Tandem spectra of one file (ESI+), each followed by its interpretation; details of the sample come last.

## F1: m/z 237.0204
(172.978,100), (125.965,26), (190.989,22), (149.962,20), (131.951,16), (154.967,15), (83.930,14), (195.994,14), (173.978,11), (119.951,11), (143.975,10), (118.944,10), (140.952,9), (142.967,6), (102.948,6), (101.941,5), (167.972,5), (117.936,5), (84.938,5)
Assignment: Reads as inorganic or metal-containing ion. Observed at 468 s.

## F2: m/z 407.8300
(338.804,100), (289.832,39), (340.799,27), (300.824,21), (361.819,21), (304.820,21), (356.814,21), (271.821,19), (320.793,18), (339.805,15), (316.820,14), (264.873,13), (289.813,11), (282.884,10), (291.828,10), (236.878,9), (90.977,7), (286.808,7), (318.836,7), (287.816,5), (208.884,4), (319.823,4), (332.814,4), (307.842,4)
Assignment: Reads as inorganic or metal-containing ion. Observed at 472 s.

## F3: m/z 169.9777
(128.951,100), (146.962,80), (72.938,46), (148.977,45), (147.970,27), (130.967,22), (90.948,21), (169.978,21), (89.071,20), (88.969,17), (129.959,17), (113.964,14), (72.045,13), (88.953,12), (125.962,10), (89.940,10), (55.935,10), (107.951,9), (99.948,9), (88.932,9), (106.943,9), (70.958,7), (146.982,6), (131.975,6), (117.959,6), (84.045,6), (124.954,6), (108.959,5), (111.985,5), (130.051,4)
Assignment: Reads as inorganic or metal-containing ion. Observed at 468 s.

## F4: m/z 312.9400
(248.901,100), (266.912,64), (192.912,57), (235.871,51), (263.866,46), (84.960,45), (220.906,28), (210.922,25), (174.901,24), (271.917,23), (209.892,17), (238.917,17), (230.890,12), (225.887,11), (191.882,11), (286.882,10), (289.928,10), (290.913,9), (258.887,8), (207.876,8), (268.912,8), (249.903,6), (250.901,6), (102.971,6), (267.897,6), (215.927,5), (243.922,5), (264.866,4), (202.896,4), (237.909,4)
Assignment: Reads as inorganic or metal-containing ion. Observed at 467 s.

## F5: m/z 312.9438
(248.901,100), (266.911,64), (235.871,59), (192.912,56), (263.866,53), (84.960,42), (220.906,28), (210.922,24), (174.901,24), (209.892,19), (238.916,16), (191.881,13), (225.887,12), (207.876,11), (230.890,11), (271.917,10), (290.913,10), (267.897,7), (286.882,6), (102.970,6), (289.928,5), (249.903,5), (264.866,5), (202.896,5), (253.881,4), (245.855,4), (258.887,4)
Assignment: Reads as inorganic or metal-containing ion. Observed at 478 s.

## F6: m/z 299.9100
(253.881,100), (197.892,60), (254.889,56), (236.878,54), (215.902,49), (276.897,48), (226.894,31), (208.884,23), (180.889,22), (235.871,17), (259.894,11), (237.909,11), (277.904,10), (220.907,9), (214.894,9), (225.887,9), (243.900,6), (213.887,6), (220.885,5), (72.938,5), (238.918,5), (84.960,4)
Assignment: Reads as inorganic or metal-containing ion. Observed at 470 s.

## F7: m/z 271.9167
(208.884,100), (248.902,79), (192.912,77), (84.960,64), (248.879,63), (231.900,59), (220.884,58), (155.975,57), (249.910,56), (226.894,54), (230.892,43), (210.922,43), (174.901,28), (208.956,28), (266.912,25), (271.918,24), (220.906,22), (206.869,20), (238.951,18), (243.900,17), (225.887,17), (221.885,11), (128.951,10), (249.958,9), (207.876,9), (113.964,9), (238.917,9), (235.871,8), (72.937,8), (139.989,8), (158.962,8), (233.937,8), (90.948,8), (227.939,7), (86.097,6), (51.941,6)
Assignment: Reads as inorganic or metal-containing ion. Observed at 469 s.

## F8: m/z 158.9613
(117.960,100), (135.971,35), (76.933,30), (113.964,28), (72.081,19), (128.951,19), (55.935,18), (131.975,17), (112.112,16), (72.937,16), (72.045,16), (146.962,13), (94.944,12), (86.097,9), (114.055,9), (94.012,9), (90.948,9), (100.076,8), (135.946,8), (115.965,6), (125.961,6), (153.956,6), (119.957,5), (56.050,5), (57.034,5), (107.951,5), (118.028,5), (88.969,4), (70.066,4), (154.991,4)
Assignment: Reads as inorganic or metal-containing ion. Observed at 469 s.

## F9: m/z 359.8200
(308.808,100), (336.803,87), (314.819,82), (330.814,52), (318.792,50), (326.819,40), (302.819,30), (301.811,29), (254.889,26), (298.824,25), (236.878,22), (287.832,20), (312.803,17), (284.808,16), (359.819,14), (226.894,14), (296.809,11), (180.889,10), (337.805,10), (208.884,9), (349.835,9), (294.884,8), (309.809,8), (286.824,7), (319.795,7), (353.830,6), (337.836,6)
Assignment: Reads as inorganic or metal-containing ion. Observed at 477 s.

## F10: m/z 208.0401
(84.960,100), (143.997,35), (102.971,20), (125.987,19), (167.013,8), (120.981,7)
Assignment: Probably not a sample metabolite as such: calcium adduct ion, CaC7H10N3O2+. Observed at 468 s.

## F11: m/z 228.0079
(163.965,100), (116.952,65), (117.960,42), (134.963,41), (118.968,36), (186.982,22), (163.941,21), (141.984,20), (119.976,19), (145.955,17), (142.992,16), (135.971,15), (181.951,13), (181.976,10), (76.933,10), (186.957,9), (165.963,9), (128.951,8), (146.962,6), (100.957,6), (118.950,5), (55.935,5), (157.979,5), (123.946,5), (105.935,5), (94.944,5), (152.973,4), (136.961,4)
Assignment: Reads as inorganic or metal-containing ion. Observed at 469 s.

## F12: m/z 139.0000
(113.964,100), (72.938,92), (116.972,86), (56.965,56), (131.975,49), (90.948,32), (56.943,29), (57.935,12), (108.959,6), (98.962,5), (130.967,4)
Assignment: Reads as inorganic or metal-containing ion. Observed at 474 s.

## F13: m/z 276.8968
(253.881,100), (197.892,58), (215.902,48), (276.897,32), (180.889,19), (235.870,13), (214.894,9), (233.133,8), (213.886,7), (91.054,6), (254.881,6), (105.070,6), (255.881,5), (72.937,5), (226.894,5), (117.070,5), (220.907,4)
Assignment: Reads as inorganic or metal-containing ion. Observed at 479 s.

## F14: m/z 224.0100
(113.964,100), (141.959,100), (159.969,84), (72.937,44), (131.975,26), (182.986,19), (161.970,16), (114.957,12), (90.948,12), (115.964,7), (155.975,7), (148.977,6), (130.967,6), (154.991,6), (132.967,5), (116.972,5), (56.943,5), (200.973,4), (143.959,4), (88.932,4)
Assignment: Reads as inorganic or metal-containing ion. Observed at 468 s.

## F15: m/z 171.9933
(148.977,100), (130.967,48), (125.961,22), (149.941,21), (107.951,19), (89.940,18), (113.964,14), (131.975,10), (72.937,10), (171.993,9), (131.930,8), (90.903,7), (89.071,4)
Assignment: Reads as inorganic or metal-containing ion. Observed at 479 s.

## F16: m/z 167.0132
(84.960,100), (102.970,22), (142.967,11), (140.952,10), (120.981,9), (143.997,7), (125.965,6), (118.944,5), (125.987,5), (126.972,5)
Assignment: Reads as inorganic or metal-containing ion. Observed at 477 s.

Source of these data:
Organism or sample type: Mus musculus
Instrument: Q Exactive
Study design: Mice were raised for 10 weeks under normal oxygen or intermittent hypoxia.
Material: pulmonary artery
Title: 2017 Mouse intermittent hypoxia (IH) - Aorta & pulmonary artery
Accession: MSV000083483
